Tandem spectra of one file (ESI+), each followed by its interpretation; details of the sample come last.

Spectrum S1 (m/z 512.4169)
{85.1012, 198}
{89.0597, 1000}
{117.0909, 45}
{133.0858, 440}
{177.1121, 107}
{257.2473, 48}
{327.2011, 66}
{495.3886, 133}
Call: Likely Dodecylheptaglycol, CCCCCCCCCCCCOCCOCCOCCOCCOCCOCCOCCO or a close isomer (C26H54O8, [M+NH4]+). Eluted at 393 s.
Annotated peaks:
- 85.1012: C6H13+
- 89.0597: C4H9O2+
- 117.0909: C6H13O2+
- 133.0858: C6H13O3+
- 177.1121: C8H17O4+
- 257.2473: C16H33O2+
- 327.2011: C14H31O8+ (C12H27N lost)
- 495.3886: C26H55O8+ (NH3 lost)
Structure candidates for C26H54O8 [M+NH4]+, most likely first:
- 70% Dodecylheptaglycol, CCCCCCCCCCCCOCCOCCOCCOCCOCCOCCOCCO
- 30% other

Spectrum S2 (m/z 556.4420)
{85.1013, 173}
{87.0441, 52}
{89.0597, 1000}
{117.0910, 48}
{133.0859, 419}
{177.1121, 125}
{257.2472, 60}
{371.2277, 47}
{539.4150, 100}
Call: Tentatively Octaethylene glycol monododecyl ether, CCCCCCCCCCCCOCCOCCOCCOCCOCCOCCOCCOCCO or a related isomer (C28H58O9, [M+NH4]+). Class: Organooxygen compounds. Eluted at 394 s.
Annotated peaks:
- 85.1013: C6H13+
- 87.0441: C4H7O2+
- 89.0597: C4H9O2+
- 117.0910: C6H13O2+
- 133.0859: C6H13O3+
- 177.1121: C8H17O4+
- 257.2472: C16H33O2+
- 371.2277: C16H35O9+ (C12H27N lost)
- 539.4150: C28H59O9+ (NH3 lost)
Structure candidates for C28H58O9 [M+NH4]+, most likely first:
- 58% Octaethylene glycol monododecyl ether, CCCCCCCCCCCCOCCOCCOCCOCCOCCOCCOCCOCCO
- 42% other

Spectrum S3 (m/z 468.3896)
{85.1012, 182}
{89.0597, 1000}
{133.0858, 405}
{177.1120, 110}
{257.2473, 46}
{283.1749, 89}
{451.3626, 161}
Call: Likely formula C24H50O7 ([M+NH4]+, ion C24H54NO7+). Eluted at 394 s.
Annotated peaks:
- 85.1012: C6H13+
- 257.2473: C16H33O2+
- 283.1749: C12H27O7+ (C12H27N lost)
- 451.3626: C24H51O7+ (NH3 lost)
Structure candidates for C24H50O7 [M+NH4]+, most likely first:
- 38% Hexaethylene glycol monododecyl ether, CCCCCCCCCCCCOCCOCCOCCOCCOCCOCCO
- 5% CCCCCCCCCCC(C)OCCOCCOCCOCCOCCOCCO (in silico)
- 57% other

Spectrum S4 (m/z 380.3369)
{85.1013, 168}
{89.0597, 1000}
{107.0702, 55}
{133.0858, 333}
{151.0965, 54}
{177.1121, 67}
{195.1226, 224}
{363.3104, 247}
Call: Likely 3,6,9,12-Tetraoxatetracosan-1-ol, CCCCCCCCCCCCOCCOCCOCCOCCO or a close isomer (C20H42O5, [M+NH4]+). Eluted at 397 s.
Annotated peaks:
- 85.1013: C6H13+
- 107.0702: C4H11O3+
- 151.0965: C6H15O4+
- 195.1226: C8H19O5+ (C12H27N lost)
- 363.3104: C20H43O5+ (NH3 lost)
Structure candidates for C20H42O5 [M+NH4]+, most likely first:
- 83% 3,6,9,12-Tetraoxatetracosan-1-ol, CCCCCCCCCCCCOCCOCCOCCOCCO
- 6% 2-[2-[2-[2-(3-methylundecoxy)ethoxy]ethoxy]ethoxy]ethanol, CCCCCCCCC(C)CCOCCOCCOCCOCCO
- 11% other

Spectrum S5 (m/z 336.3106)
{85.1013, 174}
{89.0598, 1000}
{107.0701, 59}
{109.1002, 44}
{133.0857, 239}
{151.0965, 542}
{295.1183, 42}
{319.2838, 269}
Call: Likely Triethylene Glycol Monododecyl Ether, CCCCCCCCCCCCOCCOCCOCCO or a close isomer (C18H38O4, [M+NH4]+). Eluted at 399 s.
Annotated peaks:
- 85.1013: C6H13+
- 107.0701: C4H11O3+
- 109.1002: C8H13+
- 151.0965: C6H15O4+ (C12H27N lost)
- 319.2838: C18H39O4+ (NH3 lost)
Structure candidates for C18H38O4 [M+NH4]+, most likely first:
- 72% Triethylene Glycol Monododecyl Ether, CCCCCCCCCCCCOCCOCCOCCO
- 6% 2-[2-[2-(10-methylundecoxy)ethoxy]ethoxy]ethanol, CC(C)CCCCCCCCCOCCOCCOCCO
- 5% 2-[2-[2-(3-methylundecoxy)ethoxy]ethoxy]ethanol, CCCCCCCCC(C)CCOCCOCCOCCO
- 4% 2-[2-[2-(9-methylundecoxy)ethoxy]ethoxy]ethanol, CCC(C)CCCCCCCCOCCOCCOCCO
- 3% 2-[2-[2-(5-methylundecoxy)ethoxy]ethoxy]ethanol, CCCCCCC(C)CCCCOCCOCCOCCO
- 10% other

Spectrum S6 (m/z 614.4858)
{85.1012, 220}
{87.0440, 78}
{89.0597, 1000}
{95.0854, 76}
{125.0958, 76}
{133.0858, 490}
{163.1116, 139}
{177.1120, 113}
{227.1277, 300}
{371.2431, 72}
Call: Likely formula C31H64O10 ([M+NH4]+, ion C31H68NO10+). Class: Organooxygen compounds. This scan alone may not settle the call. Eluted at 400 s.
Annotated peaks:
- 85.1012: C6H13+
- 87.0440: C4H7O2+
- 89.0597: C4H9O2+
- 95.0854: C7H11+
- 133.0858: C6H13O3+
- 163.1116: C11H15O+
- 177.1120: C8H17O4+
- 227.1277: C12H19O4+
Structure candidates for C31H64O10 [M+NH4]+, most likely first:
- 30% CCCCCCCCCCCCCOCCOCCOCCOCCOCCOCCOCCOCCOCCO
- 12% CC(C)CCCCCCCCCCOCCOCCOCCOCCOCCOCCOCCOCCOCCO
- 58% other

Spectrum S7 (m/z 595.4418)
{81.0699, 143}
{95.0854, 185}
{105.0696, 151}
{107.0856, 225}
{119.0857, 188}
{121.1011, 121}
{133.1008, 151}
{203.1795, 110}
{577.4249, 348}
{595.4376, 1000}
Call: Low-mass fragments fit 133.1008 C10H13+, 121.1011 C9H13+, 119.0857 C9H11+, 107.0856 C8H11+, 105.0696 C8H9+, 95.0854 C7H11+, 81.0699 C6H9+. No confident formula. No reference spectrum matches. Eluted at 402 s.

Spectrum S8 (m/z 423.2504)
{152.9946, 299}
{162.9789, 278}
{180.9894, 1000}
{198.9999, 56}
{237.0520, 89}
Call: Tentatively dibutyl 2-dibutoxyphosphorylbutanedioate, CCCCOC(=O)CC(C(=O)OCCCC)P(=O)(OCCCC)OCCCC (C20H39O7P, [M+H]+). Eluted at 404 s.
Annotated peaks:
- 152.9946: C3H6O5P+
- 162.9789: C4H4O5P+
- 180.9894: C4H6O6P+
- 198.9999: C4H8O7P+
- 237.0520: C8H14O6P+ (C12H26O lost)
Structure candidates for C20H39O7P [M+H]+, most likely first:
- 63% dibutyl 2-dibutoxyphosphorylbutanedioate, CCCCOC(=O)CC(C(=O)OCCCC)P(=O)(OCCCC)OCCCC
- 37% other

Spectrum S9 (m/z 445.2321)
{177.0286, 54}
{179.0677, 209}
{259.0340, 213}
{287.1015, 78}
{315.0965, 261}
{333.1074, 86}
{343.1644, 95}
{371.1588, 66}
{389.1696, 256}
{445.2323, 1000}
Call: Tentatively dibutyl 2-dibutoxyphosphorylbutanedioate, CCCCOC(=O)CC(C(=O)OCCCC)P(=O)(OCCCC)OCCCC (C20H39O7P, [M+Na]+). Eluted at 404 s.
Annotated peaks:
- 177.0286: C4H11NaO4P+
- 179.0677: C8H12NaO3+
- 259.0340: C8H13NaO6P+ (C12H26O lost)
- 287.1015: C11H21NaO5P+ (C9H18O2 lost)
- 315.0965: C12H21NaO6P+ (C8H18O lost)
- 333.1074: C12H23NaO7P+ (C8H16 lost)
- 343.1644: C15H29NaO5P+ (C5H10O2 lost)
- 371.1588: C16H29NaO6P+ (C4H10O lost)
- 389.1696: C16H31NaO7P+ (C4H8 lost)
- 445.2323: C20H39NaO7P+ precursor
Structure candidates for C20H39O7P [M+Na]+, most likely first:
- 54% dibutyl 2-dibutoxyphosphorylbutanedioate, CCCCOC(=O)CC(C(=O)OCCCC)P(=O)(OCCCC)OCCCC
- 6% CC(C)COC(=O)CC(C(=O)OCC(C)C)P(=O)(OCC(C)C)OCC(C)C (in silico)
- 40% other

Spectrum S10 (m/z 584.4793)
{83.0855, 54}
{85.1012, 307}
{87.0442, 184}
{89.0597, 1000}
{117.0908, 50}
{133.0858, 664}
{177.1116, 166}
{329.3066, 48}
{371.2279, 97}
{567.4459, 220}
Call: Low-mass fragments fit 133.0858 C6H13O3+, 117.0908 C6H13O2+, 89.0597 C4H9O2+, 87.0442 C4H7O2+, 85.1012 C6H13+, 83.0855 C6H11+. Often a marker: 133.0858 (polyethylene glycol unit), 89.0597 (polyethylene glycol unit); isomers are possible. No confident formula. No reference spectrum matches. Eluted at 407 s.

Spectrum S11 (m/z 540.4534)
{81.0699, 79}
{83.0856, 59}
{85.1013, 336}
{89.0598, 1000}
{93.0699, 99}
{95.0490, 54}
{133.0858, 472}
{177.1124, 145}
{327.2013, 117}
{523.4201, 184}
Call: Low-mass fragments fit 133.0858 C6H13O3+, 95.0490 C6H7O+, 93.0699 C7H9+, 89.0598 C4H9O2+, 85.1013 C6H13+, 83.0856 C6H11+, 81.0699 C6H9+. Often a marker: 133.0858 (polyethylene glycol unit), 89.0598 (polyethylene glycol unit); isomers are possible. No confident formula. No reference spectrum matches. Eluted at 407 s.

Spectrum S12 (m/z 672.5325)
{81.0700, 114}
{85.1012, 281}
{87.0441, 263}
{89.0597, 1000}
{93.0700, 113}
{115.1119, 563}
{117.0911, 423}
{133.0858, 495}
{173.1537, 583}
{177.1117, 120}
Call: Low-mass fragments fit 173.1537 C10H21O2+, 133.0858 C6H13O3+, 117.0911 C6H13O2+, 115.1119 C7H15O+, 93.0700 C7H9+, 89.0597 C4H9O2+, 87.0441 C4H7O2+, 85.1012 C6H13+, 81.0700 C6H9+. Often a marker: 133.0858 (polyethylene glycol unit), 89.0597 (polyethylene glycol unit); isomers are possible. No confident formula. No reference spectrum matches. Eluted at 408 s.

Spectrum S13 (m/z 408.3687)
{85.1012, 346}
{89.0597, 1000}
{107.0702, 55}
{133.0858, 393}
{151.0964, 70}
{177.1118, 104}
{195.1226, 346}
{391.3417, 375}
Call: Tentatively 2-[2-[2-(2-tetradecoxyethoxy)ethoxy]ethoxy]ethanol, CCCCCCCCCCCCCCOCCOCCOCCOCCO or a related isomer (C22H46O5, [M+NH4]+). Eluted at 410 s.
Annotated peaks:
- 85.1012: C6H13+
- 107.0702: C4H11O3+
- 151.0964: C6H15O4+
- 195.1226: C8H19O5+
- 391.3417: C22H47O5+ (NH3 lost)
Structure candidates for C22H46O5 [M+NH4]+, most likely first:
- 68% 2-[2-[2-(2-tetradecoxyethoxy)ethoxy]ethoxy]ethanol, CCCCCCCCCCCCCCOCCOCCOCCOCCO
- 32% other

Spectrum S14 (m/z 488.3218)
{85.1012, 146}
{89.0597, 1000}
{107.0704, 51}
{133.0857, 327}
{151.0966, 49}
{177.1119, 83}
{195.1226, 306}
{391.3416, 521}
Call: Low-mass fragments fit 133.0857 C6H13O3+, 107.0704 C4H11O3+, 89.0597 C4H9O2+, 85.1012 C6H13+. Often a marker: 133.0857 (polyethylene glycol unit), 89.0597 (polyethylene glycol unit); isomers are possible. No confident formula. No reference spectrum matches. Eluted at 411 s.

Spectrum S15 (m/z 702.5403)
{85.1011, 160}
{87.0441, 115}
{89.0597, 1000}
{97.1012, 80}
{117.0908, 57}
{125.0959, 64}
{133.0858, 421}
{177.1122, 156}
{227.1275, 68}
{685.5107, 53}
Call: Low-mass fragments fit 133.0858 C6H13O3+, 117.0908 C6H13O2+, 97.1012 C7H13+, 89.0597 C4H9O2+, 87.0441 C4H7O2+, 85.1011 C6H13+. Often a marker: 133.0858 (polyethylene glycol unit), 89.0597 (polyethylene glycol unit); isomers are possible. No confident formula. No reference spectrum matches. Eluted at 411 s.

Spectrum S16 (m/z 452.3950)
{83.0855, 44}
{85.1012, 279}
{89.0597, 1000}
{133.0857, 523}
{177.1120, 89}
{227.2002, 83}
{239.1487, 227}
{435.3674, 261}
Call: Tentatively CCCCCCCCCCCCCCOCCOCCOCCOCCOCCO or a related isomer (C24H50O6, [M+NH4]+). Eluted at 412 s.
Annotated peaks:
- 83.0855: C6H11+
- 85.1012: C6H13+
- 227.2002: C14H27O2+
- 239.1487: C10H23O6+
- 435.3674: C24H51O6+ (NH3 lost)
Structure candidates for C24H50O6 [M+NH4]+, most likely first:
- 54% CCCCCCCCCCCCCCOCCOCCOCCOCCOCCO
- 46% other

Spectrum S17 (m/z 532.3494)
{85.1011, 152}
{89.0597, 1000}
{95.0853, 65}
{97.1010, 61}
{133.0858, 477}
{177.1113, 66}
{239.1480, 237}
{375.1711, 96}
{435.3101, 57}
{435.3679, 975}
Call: Likely CCCCCCCCCCCCCCOCCOCCOCCOCCOCCOS(=O)(=O)O or a close isomer (C24H50O9S, [M+NH4]+). Eluted at 413 s.
Annotated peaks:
- 85.1011: C6H13+
- 89.0597: C4H9O2+
- 95.0853: C7H11+
- 97.1010: C7H13+
- 133.0858: C6H13O3+
- 177.1113: C8H17O4+
- 239.1480: C10H23O6+
- 435.3679: C24H51O6+ (H3NO3S lost)
Structure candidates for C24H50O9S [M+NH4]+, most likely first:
- 70% CCCCCCCCCCCCCCOCCOCCOCCOCCOCCOS(=O)(=O)O
- 30% other

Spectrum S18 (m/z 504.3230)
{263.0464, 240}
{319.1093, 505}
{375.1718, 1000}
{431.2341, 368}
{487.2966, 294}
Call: Tentatively CC(C)(C)c1cc2c(c(C(C)(C)C)c1)OP(=O)(O)Oc1c(cc(C(C)(C)C)cc1C(C)(C)C)C2 (C29H43O4P, [M+NH4]+). Eluted at 414 s.
Annotated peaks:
- 263.0464: C13H12O4P+
- 319.1093: C17H20O4P+ (C12H27N lost)
- 375.1718: C21H28O4P+ (C8H19N lost)
- 431.2341: C25H36O4P+ (C4H11N lost)
- 487.2966: C29H44O4P+ (NH3 lost)
Structure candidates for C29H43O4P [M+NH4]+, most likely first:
- 63% CC(C)(C)c1cc2c(c(C(C)(C)C)c1)OP(=O)(O)Oc1c(cc(C(C)(C)C)cc1C(C)(C)C)C2
- 37% other

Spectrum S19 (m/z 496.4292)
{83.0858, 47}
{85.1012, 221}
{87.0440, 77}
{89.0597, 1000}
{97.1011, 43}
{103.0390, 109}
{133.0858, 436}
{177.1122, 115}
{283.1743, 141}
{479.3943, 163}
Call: Low-mass fragments fit 133.0858 C6H13O3+, 103.0390 C4H7O3+, 89.0597 C4H9O2+, 87.0440 C4H7O2+, 85.1012 C6H13+. Often a marker: 133.0858 (polyethylene glycol unit), 89.0597 (polyethylene glycol unit); isomers are possible. No confident formula. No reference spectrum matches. Eluted at 415 s.

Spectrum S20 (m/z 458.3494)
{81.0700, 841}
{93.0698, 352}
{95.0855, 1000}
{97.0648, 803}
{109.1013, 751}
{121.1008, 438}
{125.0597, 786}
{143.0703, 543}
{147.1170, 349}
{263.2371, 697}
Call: Low-mass fragments fit 147.1170 C11H15+, 143.0703 C7H11O3+, 125.0597 C7H9O2+, 121.1008 C9H13+, 109.1013 C8H13+, 97.0648 C6H9O+, 95.0855 C7H11+, 93.0698 C7H9+, 81.0700 C6H9+. No confident formula. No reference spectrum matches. Eluted at 415 s.

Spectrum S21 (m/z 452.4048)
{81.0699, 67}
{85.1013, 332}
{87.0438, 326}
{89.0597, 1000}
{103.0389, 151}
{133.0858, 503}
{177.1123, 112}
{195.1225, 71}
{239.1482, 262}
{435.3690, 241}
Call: Low-mass fragments fit 133.0858 C6H13O3+, 103.0389 C4H7O3+, 89.0597 C4H9O2+, 87.0438 C4H7O2+, 85.1013 C6H13+, 81.0699 C6H9+. Often a marker: 133.0858 (polyethylene glycol unit), 89.0597 (polyethylene glycol unit); isomers are possible. No confident formula. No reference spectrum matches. Eluted at 417 s.

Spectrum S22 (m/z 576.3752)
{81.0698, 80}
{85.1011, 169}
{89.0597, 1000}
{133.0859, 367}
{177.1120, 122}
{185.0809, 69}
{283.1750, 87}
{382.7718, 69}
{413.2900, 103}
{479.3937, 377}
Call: Tentatively CCCCCCCCCCCCCCOCCOCCOCCOCCOCCOCCOS(=O)(=O)O or a related isomer (C26H54O10S, [M+NH4]+). Class: Organic sulfuric acids and derivatives. Eluted at 417 s.
Annotated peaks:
- 81.0698: C6H9+
- 85.1011: C6H13+
- 89.0597: C4H9O2+
- 133.0859: C6H13O3+
- 177.1120: C8H17O4+
- 185.0809: C9H13O4+
- 283.1750: C12H27O7+
- 413.2900: C23H41O6+ (C3H17NO4S lost)
- 479.3937: C26H55O7+ (H3NO3S lost)
Structure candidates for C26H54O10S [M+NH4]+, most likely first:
- 50% CCCCCCCCCCCCCCOCCOCCOCCOCCOCCOCCOS(=O)(=O)O
- 50% other

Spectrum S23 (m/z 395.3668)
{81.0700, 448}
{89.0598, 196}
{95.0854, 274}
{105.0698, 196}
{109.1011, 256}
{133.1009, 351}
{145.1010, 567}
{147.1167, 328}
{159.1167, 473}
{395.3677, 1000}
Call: Tentative composition C29H47+. Eluted at 417 s.
Annotated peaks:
- 81.0700: C6H9+
- 95.0854: C7H11+
- 105.0698: C8H9+
- 109.1011: C8H13+
- 133.1009: C10H13+
- 145.1010: C11H13+
- 147.1167: C11H15+
- 159.1167: C12H15+
- 395.3677: C29H47+ precursor
Structure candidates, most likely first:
- 19% Ikshusterol, CCC(CCC(C)C1CCC2C3C(O)C=C4CC(O)CCC4(C)C3CCC12C)C(C)C as [M+H-2H2O]+
- 4% Stigmast-4-ene-3,6-diol, CCC(CCC(C)C1CCC2C3CC(O)C4=CC(O)CCC4(C)C3CCC12C)C(C)C as [M+H-2H2O]+
- 4% CCC(CCC(C)C1CCC2C3C=CC4=CC=CCC4(C)C3CCC12C)C(C)C as [M+H]+
- 73% other

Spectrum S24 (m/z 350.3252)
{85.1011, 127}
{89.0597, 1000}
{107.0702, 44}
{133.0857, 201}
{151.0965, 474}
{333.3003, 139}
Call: Tentatively 2-[2-(2-tridecoxyethoxy)ethoxy]ethanol, CCCCCCCCCCCCCOCCOCCOCCO or a related isomer (C19H40O4, [M+NH4]+). Class: Organooxygen compounds. Eluted at 419 s.
Annotated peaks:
- 85.1011: C6H13+
- 107.0702: C4H11O3+
- 151.0965: C6H15O4+ (C13H29N lost)
- 333.3003: C19H41O4+ (NH3 lost)
Structure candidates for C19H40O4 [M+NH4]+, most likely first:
- 58% 2-[2-(2-tridecoxyethoxy)ethoxy]ethanol, CCCCCCCCCCCCCOCCOCCOCCO
- 42% other

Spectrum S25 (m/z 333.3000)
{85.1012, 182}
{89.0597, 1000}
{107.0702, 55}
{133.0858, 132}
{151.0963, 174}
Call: Tentatively 2-[2-(2-tridecoxyethoxy)ethoxy]ethanol, CCCCCCCCCCCCCOCCOCCOCCO or a related isomer (C19H40O4, [M+H]+). Eluted at 420 s.
Annotated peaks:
- 85.1012: C6H13+
- 107.0702: C4H11O3+
- 151.0963: C6H15O4+ (C13H26 lost)
Structure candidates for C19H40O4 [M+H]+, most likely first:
- 62% 2-[2-(2-tridecoxyethoxy)ethoxy]ethanol, CCCCCCCCCCCCCOCCOCCOCCO
- 4% 2-[2-[2-(11-methyldodecoxy)ethoxy]ethoxy]ethanol, CC(C)CCCCCCCCCCOCCOCCOCCO
- 34% other

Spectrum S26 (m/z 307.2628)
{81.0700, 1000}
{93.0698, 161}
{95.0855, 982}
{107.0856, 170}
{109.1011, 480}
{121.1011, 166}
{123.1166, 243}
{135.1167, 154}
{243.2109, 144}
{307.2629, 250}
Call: Likely formula C20H34O2 ([M+H]+, ion C20H35O2+). Eluted at 421 s.
Annotated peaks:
- 81.0700: C6H9+
- 93.0698: C7H9+
- 95.0855: C7H11+
- 107.0856: C8H11+
- 109.1011: C8H13+ (C12H22O2 lost)
- 121.1011: C9H13+ (C11H22O2 lost)
- 123.1166: C9H15+ (C11H20O2 lost)
- 135.1167: C10H15+ (C10H20O2 lost)
- 243.2109: C18H27+ (C2H8O2 lost)
- 307.2629: C20H35O2+ precursor

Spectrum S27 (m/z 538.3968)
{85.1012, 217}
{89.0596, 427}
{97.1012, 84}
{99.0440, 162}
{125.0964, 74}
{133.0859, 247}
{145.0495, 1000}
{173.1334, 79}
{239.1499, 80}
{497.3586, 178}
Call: Low-mass fragments fit 145.0495 C6H9O4+, 133.0859 C6H13O3+, 99.0440 C5H7O2+, 97.1012 C7H13+, 89.0596 C4H9O2+, 85.1012 C6H13+. Often a marker: 133.0859 (polyethylene glycol unit), 89.0596 (polyethylene glycol unit); isomers are possible. No confident formula. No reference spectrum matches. Eluted at 423 s.

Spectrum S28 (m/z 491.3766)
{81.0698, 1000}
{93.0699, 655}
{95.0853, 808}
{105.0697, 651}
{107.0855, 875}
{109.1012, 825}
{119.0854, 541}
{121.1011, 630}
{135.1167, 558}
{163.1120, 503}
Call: Low-mass fragments fit 163.1120 C11H15O+, 135.1167 C10H15+, 121.1011 C9H13+, 119.0854 C9H11+, 109.1012 C8H13+, 107.0855 C8H11+, 105.0697 C8H9+, 95.0853 C7H11+, 93.0699 C7H9+, 81.0698 C6H9+. No confident formula. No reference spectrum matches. Eluted at 423 s.

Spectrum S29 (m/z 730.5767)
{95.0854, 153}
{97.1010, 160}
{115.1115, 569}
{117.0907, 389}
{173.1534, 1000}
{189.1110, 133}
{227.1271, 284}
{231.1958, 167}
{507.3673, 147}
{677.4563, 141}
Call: Low-mass fragments fit 173.1534 C10H21O2+, 117.0907 C6H13O2+, 115.1115 C7H15O+, 97.1010 C7H13+, 95.0854 C7H11+. Ranked ion formulas (unconfirmed): C48H76NO4+ (score 0.39, explains 79%); C41H81NO7P+ (score 0.16, explains 84%). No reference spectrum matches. Eluted at 424 s.

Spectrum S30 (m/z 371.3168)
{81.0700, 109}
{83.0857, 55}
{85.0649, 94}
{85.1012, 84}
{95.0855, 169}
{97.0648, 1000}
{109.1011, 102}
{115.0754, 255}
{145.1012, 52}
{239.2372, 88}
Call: Tentative composition C22H43O4+. This ion alone may not settle the call. Eluted at 426 s.
Annotated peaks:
- 81.0700: C6H9+
- 83.0857: C6H11+
- 85.0649: C5H9O+
- 85.1012: C6H13+
- 95.0855: C7H11+
- 97.0648: C6H9O+
- 109.1011: C8H13+
- 115.0754: C6H11O2+
- 145.1012: C11H13+
- 239.2372: C16H31O+ (C6H12O3 lost)

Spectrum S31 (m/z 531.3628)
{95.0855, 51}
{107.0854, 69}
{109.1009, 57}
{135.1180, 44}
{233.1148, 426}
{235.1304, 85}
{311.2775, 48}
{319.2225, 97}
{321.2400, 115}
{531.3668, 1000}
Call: Low-mass fragments fit 109.1009 C8H13+, 107.0854 C8H11+, 95.0855 C7H11+. No confident formula. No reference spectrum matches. Eluted at 428 s.

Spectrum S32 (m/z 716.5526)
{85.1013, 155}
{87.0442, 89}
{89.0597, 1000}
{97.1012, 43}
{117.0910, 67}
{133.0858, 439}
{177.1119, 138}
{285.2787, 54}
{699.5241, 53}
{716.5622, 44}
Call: Likely formula C36H74O12 ([M+NH4]+, ion C36H78NO12+). Class: Organooxygen compounds. Eluted at 429 s.
Annotated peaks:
- 85.1013: C6H13+
- 87.0442: C4H7O2+
- 89.0597: C4H9O2+
- 97.1012: C7H13+
- 117.0910: C6H13O2+
- 133.0858: C6H13O3+
- 177.1119: C8H17O4+
- 285.2787: C18H37O2+
- 699.5241: C36H75O12+ (NH3 lost)
Structure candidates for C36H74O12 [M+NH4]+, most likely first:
- 46% CCCCCCCCCCCCCCOCCOCCOCCOCCOCCOCCOCCOCCOCCOCCOCCO
- 54% other

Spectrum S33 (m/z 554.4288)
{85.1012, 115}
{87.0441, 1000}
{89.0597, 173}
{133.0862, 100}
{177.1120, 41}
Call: Tentatively CCCCCCCCCCCCOCCOCCOCCOCCOCCOCCOCCOC(C)=O or a related isomer (C28H56O9, [M+NH4]+). Eluted at 430 s.
Annotated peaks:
- 85.1012: C6H13+
- 87.0441: C4H7O2+
- 89.0597: C4H9O2+
- 133.0862: C6H13O3+
- 177.1120: C8H17O4+
Structure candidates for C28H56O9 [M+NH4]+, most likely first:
- 51% CCCCCCCCCCCCOCCOCCOCCOCCOCCOCCOCCOC(C)=O
- 49% other

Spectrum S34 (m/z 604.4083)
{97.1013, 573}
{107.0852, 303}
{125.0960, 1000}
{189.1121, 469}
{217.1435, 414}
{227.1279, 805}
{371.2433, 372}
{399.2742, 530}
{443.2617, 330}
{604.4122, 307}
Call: Likely formula C31H54O10 ([M+NH4]+, ion C31H58NO10+). Eluted at 431 s.
Annotated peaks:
- 97.1013: C7H13+
- 107.0852: C8H11+
- 189.1121: C9H17O4+
- 217.1435: C11H21O4+
- 227.1279: C12H19O4+
- 371.2433: C20H35O6+
- 399.2742: C22H39O6+
- 604.4122: C31H58NO10+ precursor

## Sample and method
Source given for the study: Homo sapiens
Instrument: Q Exactive
Preparation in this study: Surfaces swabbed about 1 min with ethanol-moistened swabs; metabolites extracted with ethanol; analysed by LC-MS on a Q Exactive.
Setting: house
Material: surface swab
Extract: ethanol
Title: Homechem LCMS data
MassIVE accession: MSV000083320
